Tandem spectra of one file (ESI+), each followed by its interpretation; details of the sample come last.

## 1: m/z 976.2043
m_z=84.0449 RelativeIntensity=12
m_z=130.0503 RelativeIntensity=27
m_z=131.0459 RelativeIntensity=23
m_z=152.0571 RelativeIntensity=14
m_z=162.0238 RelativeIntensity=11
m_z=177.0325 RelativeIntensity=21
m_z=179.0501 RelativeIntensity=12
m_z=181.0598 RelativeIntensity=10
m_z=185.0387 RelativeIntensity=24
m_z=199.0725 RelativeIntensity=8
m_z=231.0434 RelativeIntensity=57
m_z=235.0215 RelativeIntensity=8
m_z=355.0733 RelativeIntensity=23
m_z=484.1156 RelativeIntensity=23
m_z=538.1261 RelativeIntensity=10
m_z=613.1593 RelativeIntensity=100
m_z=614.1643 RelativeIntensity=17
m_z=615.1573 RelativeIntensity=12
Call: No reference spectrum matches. No confident formula. Small ions: 130.0503 C5H8NO3+, 84.0449 C4H6NO+. Elutes at 2.1 min.

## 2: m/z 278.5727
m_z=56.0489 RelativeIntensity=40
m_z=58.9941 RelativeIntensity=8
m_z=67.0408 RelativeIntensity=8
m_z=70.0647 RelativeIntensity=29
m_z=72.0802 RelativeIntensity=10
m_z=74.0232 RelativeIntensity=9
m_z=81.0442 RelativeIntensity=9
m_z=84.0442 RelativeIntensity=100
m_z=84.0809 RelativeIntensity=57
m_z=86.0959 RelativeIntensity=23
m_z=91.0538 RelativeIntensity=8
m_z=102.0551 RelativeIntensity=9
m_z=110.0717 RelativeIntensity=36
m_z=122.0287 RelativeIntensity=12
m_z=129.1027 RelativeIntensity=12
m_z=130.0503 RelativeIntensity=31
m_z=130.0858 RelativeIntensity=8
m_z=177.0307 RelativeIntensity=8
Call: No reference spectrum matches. No confident formula. Small ions: 74.0232 C2H4NO2+, 72.0802 C4H10N+, 70.0647 C4H8N+, 56.0489 C3H6N+. Commonly read as 70.0647 (proline immonium), though other structures fit. Elutes at 1.8 min.

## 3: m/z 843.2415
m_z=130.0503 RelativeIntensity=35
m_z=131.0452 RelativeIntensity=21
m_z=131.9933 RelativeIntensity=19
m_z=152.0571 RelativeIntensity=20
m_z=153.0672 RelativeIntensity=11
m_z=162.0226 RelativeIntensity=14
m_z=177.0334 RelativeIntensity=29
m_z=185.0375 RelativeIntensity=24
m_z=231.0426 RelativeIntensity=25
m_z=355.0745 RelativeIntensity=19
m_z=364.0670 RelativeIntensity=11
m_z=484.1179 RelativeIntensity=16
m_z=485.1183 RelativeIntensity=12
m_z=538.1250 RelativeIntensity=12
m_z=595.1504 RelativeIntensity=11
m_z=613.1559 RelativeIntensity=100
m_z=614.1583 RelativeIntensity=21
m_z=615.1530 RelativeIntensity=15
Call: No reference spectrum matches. No confident formula. Small ions: 130.0503 C5H8NO3+. Elutes at 2.1 min.

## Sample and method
Sample origin: Pseudomonas aeruginosa
Acquired on: timsTOF Pro
Sample: extract: methanol; medium: LB medium; material: bacterial cell pellet; strain: isolate F2165; time: grown to OD600 about 2; method: reversed-phase C18 LC-MS, ESI positive, timsTOF Pro
Project: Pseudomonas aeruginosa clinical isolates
